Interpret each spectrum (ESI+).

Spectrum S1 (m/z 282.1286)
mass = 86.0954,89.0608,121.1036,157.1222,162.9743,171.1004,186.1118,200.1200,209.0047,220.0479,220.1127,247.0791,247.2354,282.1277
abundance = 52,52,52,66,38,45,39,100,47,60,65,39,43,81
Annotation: By mass alone: 89.0608 C4H9O2+, 86.0954 C5H12N+. Often a marker: 89.0608 (polyethylene glycol unit), 86.0954 (leucine or isoleucine immonium); isomers are possible. No confident formula. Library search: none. RT = 207 s

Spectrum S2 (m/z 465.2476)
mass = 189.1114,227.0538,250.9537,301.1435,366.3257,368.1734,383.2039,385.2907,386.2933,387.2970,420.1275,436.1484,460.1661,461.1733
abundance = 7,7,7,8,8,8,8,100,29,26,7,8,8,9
assignment = C9H17O4+,-,-,C13H26NaO4S+,-,-,-,C20H42NaO5+ loss of SO3,-,-,-,-,-,-
Annotation: Tentatively CCCCCCCCCCCCOCCOCCOCCOCCOS(=O)(=O)O or a related isomer (C20H42O8S, [M+Na]+). Another ion of the same compound would help confirm this. RT = 390 s

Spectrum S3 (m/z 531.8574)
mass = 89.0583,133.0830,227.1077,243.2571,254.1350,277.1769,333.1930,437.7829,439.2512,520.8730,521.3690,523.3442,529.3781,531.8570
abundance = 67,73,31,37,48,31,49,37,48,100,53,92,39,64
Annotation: By mass alone: 89.0583 C4H9O2+. Often a marker: 89.0583 (polyethylene glycol unit); isomers are possible. No confident formula. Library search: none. RT = 404 s

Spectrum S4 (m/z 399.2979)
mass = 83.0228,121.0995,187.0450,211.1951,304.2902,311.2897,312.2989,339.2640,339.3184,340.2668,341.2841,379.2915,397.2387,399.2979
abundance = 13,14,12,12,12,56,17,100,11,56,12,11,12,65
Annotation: Mass differences fit HF to 379.2915. By mass alone: 83.0228 C3H3N2O+. No confident formula. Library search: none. RT = 421 s

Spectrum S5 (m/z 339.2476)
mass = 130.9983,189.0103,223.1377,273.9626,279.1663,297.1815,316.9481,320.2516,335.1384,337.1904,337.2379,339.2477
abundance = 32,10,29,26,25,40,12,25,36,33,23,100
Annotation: Ion formula probably C18H36NaO4+. Another ion of the same compound would help confirm this. Some main peaks are unassigned, so the spectrum may be mixed. RT = 426 s

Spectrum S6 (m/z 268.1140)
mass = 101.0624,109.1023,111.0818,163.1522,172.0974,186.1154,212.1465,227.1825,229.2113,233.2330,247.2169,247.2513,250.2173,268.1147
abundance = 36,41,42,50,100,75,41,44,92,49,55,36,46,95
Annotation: By mass alone: 111.0818 C7H11O+, 109.1023 C8H13+. No confident formula. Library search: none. RT = 435 s

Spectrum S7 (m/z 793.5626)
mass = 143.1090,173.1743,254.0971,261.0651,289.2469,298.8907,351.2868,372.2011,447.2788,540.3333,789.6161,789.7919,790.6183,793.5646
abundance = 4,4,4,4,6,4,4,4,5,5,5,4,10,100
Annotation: Ion formula probably C40H82NaO13+. Another ion of the same compound would help confirm this. RT = 462 s

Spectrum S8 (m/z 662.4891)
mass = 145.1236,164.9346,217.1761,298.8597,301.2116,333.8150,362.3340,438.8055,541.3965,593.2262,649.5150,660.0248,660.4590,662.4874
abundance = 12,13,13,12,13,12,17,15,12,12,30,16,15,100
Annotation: By mass alone: 145.1236 C8H17O2+. No confident formula. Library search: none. RT = 493 s

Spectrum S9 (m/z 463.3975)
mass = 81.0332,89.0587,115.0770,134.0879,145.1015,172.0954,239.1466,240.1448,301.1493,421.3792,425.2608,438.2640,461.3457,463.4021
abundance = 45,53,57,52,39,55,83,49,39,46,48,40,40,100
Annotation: Ion formula probably C26H55O6+. Another ion of the same compound would help confirm this. Some main peaks are unassigned, so the spectrum may be mixed. RT = 498 s

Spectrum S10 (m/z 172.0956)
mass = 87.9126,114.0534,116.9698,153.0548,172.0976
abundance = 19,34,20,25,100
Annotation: Ion formula probably C8H14NO3+. A better scan would help confirm this. RT = 513 s

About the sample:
Species: Homo sapiens
Acquired on: maXis
Material: skin swab, Arm
Treatment: personal products before study
Clinical group: healthy
Method: C18 positive ESI, maXis Q-TOF
Time: week 0
Title: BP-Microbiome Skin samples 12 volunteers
